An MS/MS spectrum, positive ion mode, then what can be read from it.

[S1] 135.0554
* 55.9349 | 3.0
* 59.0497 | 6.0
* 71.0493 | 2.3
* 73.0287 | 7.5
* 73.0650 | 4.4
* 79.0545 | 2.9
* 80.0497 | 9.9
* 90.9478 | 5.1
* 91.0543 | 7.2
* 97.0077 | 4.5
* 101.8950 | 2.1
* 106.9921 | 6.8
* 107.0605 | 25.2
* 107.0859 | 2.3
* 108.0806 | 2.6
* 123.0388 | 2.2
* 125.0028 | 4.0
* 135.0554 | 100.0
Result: The ion is C7H7N2O+. Observed at 89 s.

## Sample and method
Organism: Homo sapiens
Acquired on: Q Exactive
Study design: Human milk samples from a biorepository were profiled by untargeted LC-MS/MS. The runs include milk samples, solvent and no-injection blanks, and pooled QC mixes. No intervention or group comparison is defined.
Run details: material: human milk
